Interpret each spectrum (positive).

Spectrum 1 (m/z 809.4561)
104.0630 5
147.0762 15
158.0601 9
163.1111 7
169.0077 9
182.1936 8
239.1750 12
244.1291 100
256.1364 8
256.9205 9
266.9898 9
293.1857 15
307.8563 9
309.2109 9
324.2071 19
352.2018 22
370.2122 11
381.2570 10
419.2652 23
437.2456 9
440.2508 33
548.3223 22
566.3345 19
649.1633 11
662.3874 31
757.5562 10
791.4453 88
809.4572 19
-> Losses from the precursor: H2O to 791.4453. By mass alone: 163.1111 C11H15O+, 147.0762 C5H11N2O3+. Formula: undetermined. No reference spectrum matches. Retention time: 11.1 min.

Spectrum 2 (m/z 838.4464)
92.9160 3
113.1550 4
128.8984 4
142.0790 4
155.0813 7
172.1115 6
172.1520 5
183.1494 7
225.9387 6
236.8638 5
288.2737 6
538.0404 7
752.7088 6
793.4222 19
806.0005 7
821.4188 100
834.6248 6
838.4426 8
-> C41H60N9O10+; most likely C41H56N8O10 as [M+NH4]+. No structure assigned. A better scan would help confirm this. Estimated probability 0.87. Retention time: 11.1 min.
Peak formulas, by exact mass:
155.0813 C7H11N2O2+
172.1115 C12H14N+
183.1494 C10H19N2O+
793.4222 C40H57N8O9+ (loss of CH3NO)
821.4188 C41H57N8O10+ (loss of NH3)
838.4426 precursor

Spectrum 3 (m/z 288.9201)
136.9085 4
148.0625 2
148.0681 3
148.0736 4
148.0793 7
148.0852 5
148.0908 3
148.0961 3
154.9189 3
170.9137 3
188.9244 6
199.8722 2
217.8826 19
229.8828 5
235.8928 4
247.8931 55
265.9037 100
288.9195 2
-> Likely inorganic or metal-containing ion. Estimated probability 0.80. Retention time: 11.1 min.

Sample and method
Sample origin: Escherichia coli
Instrument: Orbitrap Fusion Lumos
Preparation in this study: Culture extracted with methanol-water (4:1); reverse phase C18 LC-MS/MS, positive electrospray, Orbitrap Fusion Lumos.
Material: bacterial culture
Method: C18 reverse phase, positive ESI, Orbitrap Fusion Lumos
Genotype: expressing Bifidobacterium bile salt hydrolase
Treatment: untreated
Bile acid set: unconjugated (CD)
Extract: methanol-water (4:1)
Strain: BL21(DE3)
Project: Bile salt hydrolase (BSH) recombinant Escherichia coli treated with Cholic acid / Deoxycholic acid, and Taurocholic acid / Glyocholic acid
